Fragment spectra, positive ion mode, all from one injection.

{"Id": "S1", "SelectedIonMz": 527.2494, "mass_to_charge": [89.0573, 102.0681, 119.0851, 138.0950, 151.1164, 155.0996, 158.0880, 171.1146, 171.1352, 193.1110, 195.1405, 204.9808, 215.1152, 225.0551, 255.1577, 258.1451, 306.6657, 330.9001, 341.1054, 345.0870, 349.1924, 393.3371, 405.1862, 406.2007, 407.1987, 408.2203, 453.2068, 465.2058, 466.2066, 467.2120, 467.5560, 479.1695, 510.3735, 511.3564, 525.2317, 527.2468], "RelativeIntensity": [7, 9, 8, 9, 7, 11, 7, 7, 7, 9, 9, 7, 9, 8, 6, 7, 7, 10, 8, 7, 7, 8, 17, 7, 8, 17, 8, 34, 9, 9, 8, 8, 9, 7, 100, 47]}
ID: Small ions: 119.0851 C9H11+. No formula scored well. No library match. Elutes at 4.8 min.

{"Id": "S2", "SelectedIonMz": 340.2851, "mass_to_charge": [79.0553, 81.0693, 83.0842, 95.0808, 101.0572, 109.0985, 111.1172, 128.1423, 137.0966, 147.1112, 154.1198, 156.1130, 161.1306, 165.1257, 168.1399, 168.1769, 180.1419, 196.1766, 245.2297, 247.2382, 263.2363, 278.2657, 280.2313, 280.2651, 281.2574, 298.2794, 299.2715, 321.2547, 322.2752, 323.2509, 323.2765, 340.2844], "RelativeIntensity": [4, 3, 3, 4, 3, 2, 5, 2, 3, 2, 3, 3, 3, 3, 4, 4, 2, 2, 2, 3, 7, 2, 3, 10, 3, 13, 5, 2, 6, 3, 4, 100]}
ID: Composition C20H38NO3+; not identified further. Elutes at 6.8 min.

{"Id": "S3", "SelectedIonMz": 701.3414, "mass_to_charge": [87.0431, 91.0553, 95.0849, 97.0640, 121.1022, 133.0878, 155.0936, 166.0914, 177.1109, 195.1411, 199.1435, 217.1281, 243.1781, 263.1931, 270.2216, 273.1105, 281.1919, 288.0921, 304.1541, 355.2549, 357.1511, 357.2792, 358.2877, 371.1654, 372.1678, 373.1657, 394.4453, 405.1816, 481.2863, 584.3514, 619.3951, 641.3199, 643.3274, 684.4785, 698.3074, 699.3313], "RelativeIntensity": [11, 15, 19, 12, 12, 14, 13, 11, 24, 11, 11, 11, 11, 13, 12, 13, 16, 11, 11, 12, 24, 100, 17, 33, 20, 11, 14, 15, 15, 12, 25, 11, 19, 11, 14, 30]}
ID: Tentative composition C34H53O15+. Another ion of the same compound would help confirm this. Elutes at 5.5 min.

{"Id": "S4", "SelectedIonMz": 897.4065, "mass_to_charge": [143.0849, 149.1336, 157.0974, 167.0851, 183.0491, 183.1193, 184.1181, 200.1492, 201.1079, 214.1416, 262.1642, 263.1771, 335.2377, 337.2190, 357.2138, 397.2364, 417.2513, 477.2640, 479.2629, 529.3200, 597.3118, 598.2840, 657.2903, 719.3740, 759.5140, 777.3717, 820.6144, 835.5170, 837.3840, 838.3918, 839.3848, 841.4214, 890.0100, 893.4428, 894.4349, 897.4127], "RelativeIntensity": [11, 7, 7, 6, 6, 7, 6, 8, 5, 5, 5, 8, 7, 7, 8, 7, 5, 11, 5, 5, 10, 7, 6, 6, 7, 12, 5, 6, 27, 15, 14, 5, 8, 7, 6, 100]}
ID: Losses from the precursor: C2H4O2 to 837.3840. Small ions: 143.0849 C11H11+. No formula scored well. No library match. Elutes at 5.8 min.

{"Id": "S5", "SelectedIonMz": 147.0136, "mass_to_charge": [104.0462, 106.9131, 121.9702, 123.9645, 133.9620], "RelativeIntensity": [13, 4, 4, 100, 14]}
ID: Reads as inorganic or metal-containing ion. Elutes at 10.4 min.

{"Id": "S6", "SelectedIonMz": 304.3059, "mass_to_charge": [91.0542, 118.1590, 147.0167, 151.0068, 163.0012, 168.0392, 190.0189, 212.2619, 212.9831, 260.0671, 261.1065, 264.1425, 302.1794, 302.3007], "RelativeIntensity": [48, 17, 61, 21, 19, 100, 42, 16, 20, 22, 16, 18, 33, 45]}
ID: Small ions: 91.0542 C7H7+. Often a marker: 91.0542 (benzyl or tropylium); isomers are possible. No formula scored well. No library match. Elutes at 10.1 min.

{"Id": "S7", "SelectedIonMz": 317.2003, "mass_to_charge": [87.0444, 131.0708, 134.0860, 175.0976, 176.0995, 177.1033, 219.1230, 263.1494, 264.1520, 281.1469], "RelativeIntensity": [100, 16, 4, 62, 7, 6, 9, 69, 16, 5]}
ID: Small ions: 87.0444 C4H7O2+. No formula scored well. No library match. Elutes at 2.3 min.

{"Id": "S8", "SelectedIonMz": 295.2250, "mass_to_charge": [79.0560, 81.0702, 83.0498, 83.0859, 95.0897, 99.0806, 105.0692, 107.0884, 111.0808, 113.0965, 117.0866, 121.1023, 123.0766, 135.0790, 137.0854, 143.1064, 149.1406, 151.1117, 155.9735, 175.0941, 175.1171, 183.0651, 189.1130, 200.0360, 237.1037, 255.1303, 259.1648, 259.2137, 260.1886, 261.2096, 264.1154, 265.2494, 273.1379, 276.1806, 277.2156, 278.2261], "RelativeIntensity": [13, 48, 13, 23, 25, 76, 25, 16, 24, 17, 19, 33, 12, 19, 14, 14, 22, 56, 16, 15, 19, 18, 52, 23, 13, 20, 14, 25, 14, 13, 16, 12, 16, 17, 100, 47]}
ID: Composition C18H31O3+; not identified further. This scan alone may not settle the call. Elutes at 4.9 min.

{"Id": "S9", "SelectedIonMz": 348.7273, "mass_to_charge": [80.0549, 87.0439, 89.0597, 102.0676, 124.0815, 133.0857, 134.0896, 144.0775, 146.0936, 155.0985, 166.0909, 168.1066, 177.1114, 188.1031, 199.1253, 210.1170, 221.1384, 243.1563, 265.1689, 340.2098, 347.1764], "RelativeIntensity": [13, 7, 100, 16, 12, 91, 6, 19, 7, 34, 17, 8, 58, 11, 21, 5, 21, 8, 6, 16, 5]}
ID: Small ions: 89.0597 C4H9O2+, 87.0439 C4H7O2+. Often a marker: 89.0597 (polyethylene glycol unit); isomers are possible. No formula scored well. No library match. Elutes at 3.3 min.

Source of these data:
Organism or sample type: Homo sapiens
MS platform: maXis impact HD
Study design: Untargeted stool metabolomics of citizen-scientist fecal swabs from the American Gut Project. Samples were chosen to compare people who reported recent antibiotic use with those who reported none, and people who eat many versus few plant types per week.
Extract: 90% ethanol-water
Method: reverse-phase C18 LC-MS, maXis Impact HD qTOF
Material: stool (fecal swab)
Project: American Gut Phase 1 - Metabolomics
Repository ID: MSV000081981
